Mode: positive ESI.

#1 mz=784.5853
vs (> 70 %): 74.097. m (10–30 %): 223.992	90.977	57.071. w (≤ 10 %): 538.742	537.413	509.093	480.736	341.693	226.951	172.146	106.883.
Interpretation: Best ion formula, uncertain: C44H83NO8P+. (p = 0.74). It comes off at 787 s.
Peak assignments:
57.071 = C4H9+
74.097 = C4H12N+

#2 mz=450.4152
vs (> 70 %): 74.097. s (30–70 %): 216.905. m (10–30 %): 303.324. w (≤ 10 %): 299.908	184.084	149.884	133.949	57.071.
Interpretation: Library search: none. Formula: undetermined. It comes off at 792 s.

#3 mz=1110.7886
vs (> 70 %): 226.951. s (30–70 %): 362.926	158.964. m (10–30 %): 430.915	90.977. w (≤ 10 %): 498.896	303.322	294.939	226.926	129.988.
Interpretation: Likely salt cluster ion: C16H12O28F6Na15+. (p = 0.89). It comes off at 794 s.

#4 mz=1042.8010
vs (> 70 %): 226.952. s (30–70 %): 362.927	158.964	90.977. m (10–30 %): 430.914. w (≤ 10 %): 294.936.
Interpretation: Likely salt cluster ion: C15H11O26F6Na14+. (p = 0.90). It comes off at 796 s.

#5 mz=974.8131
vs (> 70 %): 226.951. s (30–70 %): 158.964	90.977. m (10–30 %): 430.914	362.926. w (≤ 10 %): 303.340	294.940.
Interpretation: Likely salt cluster ion: C14H10O24F6Na13+. (p = 0.88). It comes off at 802 s.

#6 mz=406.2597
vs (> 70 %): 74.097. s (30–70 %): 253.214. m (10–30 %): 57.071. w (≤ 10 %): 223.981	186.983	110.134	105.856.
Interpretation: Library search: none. Formula: undetermined. It comes off at 811 s.

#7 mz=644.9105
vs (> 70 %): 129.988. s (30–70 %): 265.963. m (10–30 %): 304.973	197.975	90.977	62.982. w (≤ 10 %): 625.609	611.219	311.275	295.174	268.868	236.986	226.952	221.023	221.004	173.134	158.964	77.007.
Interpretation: Likely inorganic or metal-containing ion. (p = 0.80). It comes off at 817 s.

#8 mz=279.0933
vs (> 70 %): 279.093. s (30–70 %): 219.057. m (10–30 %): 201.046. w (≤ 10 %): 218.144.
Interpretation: Tentatively Triphenylphosphine oxide, O=P(c1ccccc1)(c1ccccc1)c1ccccc1 (C18H15OP, [M+H]+). It comes off at 818 s.

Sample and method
Instrument: Q Exactive HF
Preparation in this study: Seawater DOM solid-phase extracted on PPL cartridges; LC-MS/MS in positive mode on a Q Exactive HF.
Method: LC-MS/MS positive mode, Q Exactive HF
Run type: pooled QC
Data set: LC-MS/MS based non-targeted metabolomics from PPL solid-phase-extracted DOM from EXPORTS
Keywords: DOM, LC-MS/MS
